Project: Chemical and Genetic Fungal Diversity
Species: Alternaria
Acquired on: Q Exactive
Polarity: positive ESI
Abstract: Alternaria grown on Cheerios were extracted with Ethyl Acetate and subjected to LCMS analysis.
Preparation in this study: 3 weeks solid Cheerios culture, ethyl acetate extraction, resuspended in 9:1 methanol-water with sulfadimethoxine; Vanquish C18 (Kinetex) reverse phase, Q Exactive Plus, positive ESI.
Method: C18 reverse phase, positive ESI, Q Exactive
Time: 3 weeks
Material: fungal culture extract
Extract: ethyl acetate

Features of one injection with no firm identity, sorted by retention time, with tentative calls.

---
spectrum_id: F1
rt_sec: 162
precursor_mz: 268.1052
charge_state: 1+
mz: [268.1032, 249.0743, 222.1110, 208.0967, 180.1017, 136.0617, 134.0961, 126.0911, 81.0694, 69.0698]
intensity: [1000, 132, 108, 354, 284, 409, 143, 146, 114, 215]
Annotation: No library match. Formula: undetermined. By mass alone: 136.0617 C5H6N5+, 134.0961 C9H12N+, 126.0911 C7H12NO+, 81.0694 C6H9+, 69.0698 C5H9+. Often a marker: 136.0617 (protonated adenine); isomers are possible.

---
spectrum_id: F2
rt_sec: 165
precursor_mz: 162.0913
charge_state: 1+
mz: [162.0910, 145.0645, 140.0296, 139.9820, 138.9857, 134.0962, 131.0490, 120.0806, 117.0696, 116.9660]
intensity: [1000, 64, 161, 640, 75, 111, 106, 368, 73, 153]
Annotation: Ion formula probably C10H12NO+.

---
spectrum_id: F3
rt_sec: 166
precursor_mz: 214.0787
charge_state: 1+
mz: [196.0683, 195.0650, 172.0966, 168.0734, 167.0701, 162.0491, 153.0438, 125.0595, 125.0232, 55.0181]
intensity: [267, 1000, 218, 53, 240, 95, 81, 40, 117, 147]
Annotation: Likely formula C10H12O5 ([M+H]+, ion C10H13O5+). What was isolated is the M+1 isotope of that ion. (p = 0.92)

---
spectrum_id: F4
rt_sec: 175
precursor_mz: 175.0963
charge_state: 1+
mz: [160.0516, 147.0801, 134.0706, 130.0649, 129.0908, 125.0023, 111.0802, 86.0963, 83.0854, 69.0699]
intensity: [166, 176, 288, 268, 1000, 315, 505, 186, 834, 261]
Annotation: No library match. Formula: undetermined. Precursor loses CH2O2 to 129.0908, CH2O2 + H2O to 111.0802. By mass alone: 134.0706 C7H8N3+, 130.0649 C9H8N+, 129.0908 C7H13O2+, 111.0802 C7H11O+, 83.0854 C6H11+, 69.0699 C5H9+. Often a marker: 130.0649 (indole methylene); isomers are possible.

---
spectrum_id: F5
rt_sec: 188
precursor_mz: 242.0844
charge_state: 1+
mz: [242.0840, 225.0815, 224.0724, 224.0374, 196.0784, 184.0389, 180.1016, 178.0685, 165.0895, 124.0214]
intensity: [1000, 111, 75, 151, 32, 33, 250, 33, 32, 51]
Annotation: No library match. Formula: undetermined. Precursor loses CH2O2 to 196.0784, CH2O2 + H2O to 178.0685.

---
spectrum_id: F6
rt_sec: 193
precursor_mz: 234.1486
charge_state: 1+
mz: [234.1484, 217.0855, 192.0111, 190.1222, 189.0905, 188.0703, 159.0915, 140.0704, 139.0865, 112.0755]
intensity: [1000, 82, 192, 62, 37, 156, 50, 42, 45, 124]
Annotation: Ion formula probably C14H20NO2+.

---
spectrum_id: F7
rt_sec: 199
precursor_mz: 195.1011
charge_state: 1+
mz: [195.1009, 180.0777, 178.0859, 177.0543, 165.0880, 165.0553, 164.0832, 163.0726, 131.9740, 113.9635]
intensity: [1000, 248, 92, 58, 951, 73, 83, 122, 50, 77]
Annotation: Ion formula probably C11H15O3+.

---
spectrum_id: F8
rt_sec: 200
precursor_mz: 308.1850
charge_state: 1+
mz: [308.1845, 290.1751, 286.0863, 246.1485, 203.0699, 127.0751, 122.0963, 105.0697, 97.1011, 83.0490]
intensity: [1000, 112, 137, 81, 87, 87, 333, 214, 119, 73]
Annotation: Likely formula C17H25NO4 ([M+H]+, ion C17H26NO4+). (p = 0.84).
Peak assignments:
83.0490 C5H7O+
97.1011 C7H13+
105.0697 C8H9+
122.0963 C8H12N+
127.0751 C7H11O2+
246.1485 C15H20NO2+ loss of C2H6O2
290.1751 C17H24NO3+ loss of H2O
308.1845 precursor

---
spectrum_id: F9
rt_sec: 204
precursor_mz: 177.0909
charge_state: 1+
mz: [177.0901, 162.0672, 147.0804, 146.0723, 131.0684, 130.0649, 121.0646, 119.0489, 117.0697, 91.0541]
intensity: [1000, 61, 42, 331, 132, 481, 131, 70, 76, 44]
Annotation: The ion is C11H13O2+. (p = 0.99).
Peak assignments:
91.0541 C7H7+ loss of C4H6O2
117.0697 C9H9+ loss of C2H4O2
119.0489 C8H7O+ loss of C3H6O
121.0646 C8H9O+ loss of C3H4O
146.0723 C10H10O+•
147.0804 C10H11O+ loss of CH2O
162.0672 C10H10O2+•
177.0901 precursor
Candidates, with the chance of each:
0.08 Allyl phenylacetate, C=CCOC(=O)Cc1ccccc1 as [M+H]+
0.07 Methoxyeugenol, C=CCc1cc(OC)c(O)c(OC)c1 as [M+H-H2O]+
0.05 Cinnamyl acetate, CC(=O)OCC=Cc1ccccc1 as [M+H]+
0.80 none of these

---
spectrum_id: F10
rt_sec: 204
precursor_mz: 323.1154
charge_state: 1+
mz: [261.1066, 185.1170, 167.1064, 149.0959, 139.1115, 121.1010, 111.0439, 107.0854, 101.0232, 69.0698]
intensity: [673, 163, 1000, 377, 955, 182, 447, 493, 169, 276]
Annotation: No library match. Formula: undetermined. By mass alone: 149.0959 C10H13O+, 139.1115 C9H15O+, 121.1010 C9H13+, 111.0439 C6H7O2+, 107.0854 C8H11+, 101.0232 C4H5O3+, 69.0698 C5H9+.

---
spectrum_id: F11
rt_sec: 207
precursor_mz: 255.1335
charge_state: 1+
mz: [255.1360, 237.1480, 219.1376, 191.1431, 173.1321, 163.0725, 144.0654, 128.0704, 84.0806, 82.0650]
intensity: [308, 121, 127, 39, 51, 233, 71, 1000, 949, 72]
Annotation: Ion formula probably C12H19N2O4+. (p = 0.81).
Peak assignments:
82.0650 C5H8N+
84.0806 C5H10N+
128.0704 C6H10NO2+
144.0654 C6H10NO3+
255.1360 precursor

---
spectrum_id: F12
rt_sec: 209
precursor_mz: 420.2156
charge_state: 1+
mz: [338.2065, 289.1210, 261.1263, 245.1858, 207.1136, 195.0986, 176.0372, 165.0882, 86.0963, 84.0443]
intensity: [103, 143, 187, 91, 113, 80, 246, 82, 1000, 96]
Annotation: Likely formula C18H33N3O6S ([M+H]+, ion C18H34N3O6S+). (p = 0.80).
Peak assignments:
84.0443 C4H6NO+
86.0963 C5H12N+
176.0372 C6H10NO3S+
245.1858 C12H25N2O3+
261.1263 C11H21N2O3S+
289.1210 C12H21N2O4S+
338.2065 C17H28N3O4+ loss of CH6O2S
Candidates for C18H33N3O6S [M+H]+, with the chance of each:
0.13 CC(C)CC(NC(=O)C(CC(C)C)NC(=O)C(CCS(C)=O)NC=O)C(=O)O (in silico)
0.04 CCC(C)C(NC(=O)C(CCS(C)=O)NC(=O)C(CC(C)C)NC=O)C(=O)O (in silico)
0.83 none of these

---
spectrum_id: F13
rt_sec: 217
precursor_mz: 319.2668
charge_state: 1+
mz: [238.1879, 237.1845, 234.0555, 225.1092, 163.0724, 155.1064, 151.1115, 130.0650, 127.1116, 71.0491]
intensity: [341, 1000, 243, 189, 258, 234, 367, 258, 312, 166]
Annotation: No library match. Formula: undetermined. By mass alone: 71.0491 C4H7O+.

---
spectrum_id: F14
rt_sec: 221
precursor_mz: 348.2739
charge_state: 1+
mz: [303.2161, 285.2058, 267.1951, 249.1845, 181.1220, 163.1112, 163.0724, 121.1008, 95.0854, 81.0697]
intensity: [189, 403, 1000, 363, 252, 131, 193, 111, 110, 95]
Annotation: Likely formula C18H34O5 ([M+NH4]+, ion C18H38NO5+). (p = 0.89).
Peak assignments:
81.0697 C6H9+
95.0854 C7H11+
121.1008 C9H13+
163.1112 C11H15O+
181.1220 C11H17O2+
249.1845 C16H25O2+ loss of C2H13NO3
267.1951 C16H27O3+ loss of C2H11NO2
285.2058 C16H29O4+ loss of C2H9NO
303.2161 C16H31O5+ loss of C2H7N

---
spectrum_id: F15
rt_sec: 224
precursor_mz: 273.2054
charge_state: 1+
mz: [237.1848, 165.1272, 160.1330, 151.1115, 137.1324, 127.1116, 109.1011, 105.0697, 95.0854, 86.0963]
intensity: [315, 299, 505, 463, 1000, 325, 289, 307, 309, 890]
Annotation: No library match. Formula: undetermined. Precursor loses 2 H2O to 237.1848. By mass alone: 137.1324 C10H17+, 127.1116 C8H15O+, 109.1011 C8H13+, 95.0854 C7H11+, 86.0963 C5H12N+. Often a marker: 86.0963 (leucine or isoleucine immonium); isomers are possible.
